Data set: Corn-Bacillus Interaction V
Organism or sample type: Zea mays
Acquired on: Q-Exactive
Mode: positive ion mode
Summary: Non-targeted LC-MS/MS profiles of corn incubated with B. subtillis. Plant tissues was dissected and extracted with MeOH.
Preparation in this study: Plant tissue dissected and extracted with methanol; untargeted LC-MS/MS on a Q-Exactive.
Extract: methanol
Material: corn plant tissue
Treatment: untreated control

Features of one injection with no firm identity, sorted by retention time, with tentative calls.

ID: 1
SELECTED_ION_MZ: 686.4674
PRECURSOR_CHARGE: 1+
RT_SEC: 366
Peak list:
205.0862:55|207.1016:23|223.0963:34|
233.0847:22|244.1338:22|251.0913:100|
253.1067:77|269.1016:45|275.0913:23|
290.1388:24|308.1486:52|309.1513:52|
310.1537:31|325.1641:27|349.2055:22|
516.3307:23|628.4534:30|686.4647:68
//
Formula: undetermined. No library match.

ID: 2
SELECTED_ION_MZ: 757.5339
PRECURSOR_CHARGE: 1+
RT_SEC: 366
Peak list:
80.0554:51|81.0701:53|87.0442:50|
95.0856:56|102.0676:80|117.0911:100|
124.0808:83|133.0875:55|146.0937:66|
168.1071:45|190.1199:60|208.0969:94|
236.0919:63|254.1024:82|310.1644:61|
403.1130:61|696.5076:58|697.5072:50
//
By mass alone: 117.0911 C6H13O2+, 95.0856 C7H11+, 87.0442 C4H7O2+, 81.0701 C6H9+. Formula: undetermined. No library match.

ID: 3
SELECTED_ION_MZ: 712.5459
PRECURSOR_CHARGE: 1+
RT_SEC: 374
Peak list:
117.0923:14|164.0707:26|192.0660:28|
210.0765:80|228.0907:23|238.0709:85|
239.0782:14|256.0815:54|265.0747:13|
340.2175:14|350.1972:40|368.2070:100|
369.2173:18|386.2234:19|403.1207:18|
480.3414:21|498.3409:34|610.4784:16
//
Formula: undetermined. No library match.

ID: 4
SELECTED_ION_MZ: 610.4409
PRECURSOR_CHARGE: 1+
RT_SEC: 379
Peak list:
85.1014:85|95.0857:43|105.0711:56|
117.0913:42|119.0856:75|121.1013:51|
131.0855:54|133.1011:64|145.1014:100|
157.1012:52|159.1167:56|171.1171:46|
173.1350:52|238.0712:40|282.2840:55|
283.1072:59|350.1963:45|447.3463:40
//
By mass alone: 171.1171 C13H15+, 159.1167 C12H15+, 157.1012 C12H13+, 145.1014 C11H13+, 133.1011 C10H13+, 131.0855 C10H11+, 121.1013 C9H13+, 119.0856 C9H11+, 117.0913 C6H13O2+, 95.0857 C7H11+, 85.1014 C6H13+. Candidate ion formulas, none certain: C33H60N3O7+ (85% of fragment height). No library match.

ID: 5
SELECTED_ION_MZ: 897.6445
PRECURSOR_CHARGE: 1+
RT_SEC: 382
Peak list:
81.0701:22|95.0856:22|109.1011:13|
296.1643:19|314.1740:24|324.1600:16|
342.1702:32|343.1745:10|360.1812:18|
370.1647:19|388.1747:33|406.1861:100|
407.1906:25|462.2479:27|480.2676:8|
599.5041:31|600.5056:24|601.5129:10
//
By mass alone: 109.1011 C8H13+, 95.0856 C7H11+, 81.0701 C6H9+. Formula: undetermined. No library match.

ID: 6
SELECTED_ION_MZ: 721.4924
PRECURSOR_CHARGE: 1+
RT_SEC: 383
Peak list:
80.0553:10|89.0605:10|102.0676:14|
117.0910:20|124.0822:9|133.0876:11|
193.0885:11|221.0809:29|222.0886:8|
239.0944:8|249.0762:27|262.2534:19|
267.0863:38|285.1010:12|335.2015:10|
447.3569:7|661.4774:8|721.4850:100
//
By mass alone: 89.0605 C4H9O2+. Often a marker: 89.0605 (polyethylene glycol unit); isomers are possible. Formula: undetermined. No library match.

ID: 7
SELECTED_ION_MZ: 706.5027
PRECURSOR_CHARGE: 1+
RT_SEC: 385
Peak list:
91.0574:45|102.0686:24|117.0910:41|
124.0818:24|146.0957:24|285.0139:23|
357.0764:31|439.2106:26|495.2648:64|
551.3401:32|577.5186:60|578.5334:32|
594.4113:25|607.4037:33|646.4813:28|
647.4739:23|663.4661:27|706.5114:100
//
Losses from the precursor: C2H4O2 to 646.4813. By mass alone: 146.0957 C10H12N+. Formula: undetermined. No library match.

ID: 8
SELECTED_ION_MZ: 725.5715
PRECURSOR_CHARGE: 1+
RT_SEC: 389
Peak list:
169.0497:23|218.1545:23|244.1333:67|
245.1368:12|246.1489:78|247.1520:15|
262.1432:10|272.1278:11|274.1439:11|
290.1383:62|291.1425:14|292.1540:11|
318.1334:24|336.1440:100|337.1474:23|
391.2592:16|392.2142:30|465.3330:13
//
Formula: undetermined. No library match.

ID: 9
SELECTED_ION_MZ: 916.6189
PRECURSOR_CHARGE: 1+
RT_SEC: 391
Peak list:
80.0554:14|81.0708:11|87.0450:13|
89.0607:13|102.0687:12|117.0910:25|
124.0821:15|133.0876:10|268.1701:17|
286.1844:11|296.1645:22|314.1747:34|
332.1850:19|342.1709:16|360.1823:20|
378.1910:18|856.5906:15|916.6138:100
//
By mass alone: 87.0450 C4H7O2+. Formula: undetermined. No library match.

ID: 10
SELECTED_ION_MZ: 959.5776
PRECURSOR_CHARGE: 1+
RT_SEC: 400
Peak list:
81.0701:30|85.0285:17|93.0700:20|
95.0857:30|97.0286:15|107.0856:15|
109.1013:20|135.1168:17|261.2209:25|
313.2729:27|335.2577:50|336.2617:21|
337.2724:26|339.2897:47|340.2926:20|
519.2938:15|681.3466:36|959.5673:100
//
By mass alone: 135.1168 C10H15+, 109.1013 C8H13+, 107.0856 C8H11+, 97.0286 C5H5O2+, 95.0857 C7H11+, 93.0700 C7H9+, 85.0285 C4H5O2+, 81.0701 C6H9+. Formula: undetermined. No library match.

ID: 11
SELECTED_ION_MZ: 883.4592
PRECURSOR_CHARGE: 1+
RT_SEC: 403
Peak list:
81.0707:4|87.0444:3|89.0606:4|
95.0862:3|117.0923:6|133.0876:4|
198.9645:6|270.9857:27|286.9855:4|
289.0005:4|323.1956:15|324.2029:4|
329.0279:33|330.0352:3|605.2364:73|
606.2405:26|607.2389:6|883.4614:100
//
By mass alone: 89.0606 C4H9O2+, 81.0707 C6H9+. Formula: undetermined. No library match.

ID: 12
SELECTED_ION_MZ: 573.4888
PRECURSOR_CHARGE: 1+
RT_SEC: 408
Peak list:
79.0552:29 = C6H7+|81.0700:50 = C6H9+|83.0862:27 = C6H11+|
85.1020:31 = C6H13+|93.0704:24 = C7H9+|95.0856:68 = C7H11+|
97.1016:11 = C7H13+|107.0860:14 = C8H11+|109.1024:35|
121.1025:24|133.1027:11|135.1183:32|
147.1181:11|149.1340:13|161.1346:10|
235.1728:14|261.2244:26|573.4892:100 = precursor
//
Best ion formula, uncertain: C37H65O4+. Estimated probability 0.82.

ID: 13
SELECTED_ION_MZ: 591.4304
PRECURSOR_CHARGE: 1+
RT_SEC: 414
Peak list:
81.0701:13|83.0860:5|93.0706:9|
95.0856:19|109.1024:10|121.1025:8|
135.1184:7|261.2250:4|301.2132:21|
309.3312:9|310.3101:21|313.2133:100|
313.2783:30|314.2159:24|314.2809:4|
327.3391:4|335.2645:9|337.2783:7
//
By mass alone: 95.0856 C7H11+, 93.0706 C7H9+, 83.0860 C6H11+, 81.0701 C6H9+. Formula: undetermined. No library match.

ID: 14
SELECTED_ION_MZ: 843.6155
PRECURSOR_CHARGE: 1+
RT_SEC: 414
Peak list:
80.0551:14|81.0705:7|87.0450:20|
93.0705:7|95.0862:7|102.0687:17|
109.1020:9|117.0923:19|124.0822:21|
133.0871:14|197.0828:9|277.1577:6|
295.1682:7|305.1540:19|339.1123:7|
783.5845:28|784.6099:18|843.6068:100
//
By mass alone: 109.1020 C8H13+, 95.0862 C7H11+, 93.0705 C7H9+, 81.0705 C6H9+. Formula: undetermined. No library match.

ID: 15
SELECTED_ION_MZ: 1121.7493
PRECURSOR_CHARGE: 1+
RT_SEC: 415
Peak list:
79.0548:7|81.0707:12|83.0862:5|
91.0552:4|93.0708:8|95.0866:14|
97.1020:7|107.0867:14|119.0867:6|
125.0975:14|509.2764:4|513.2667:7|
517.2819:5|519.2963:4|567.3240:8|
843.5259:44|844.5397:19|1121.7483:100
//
By mass alone: 97.1020 C7H13+, 93.0708 C7H9+, 83.0862 C6H11+, 81.0707 C6H9+, 79.0548 C6H7+. Formula: undetermined. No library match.
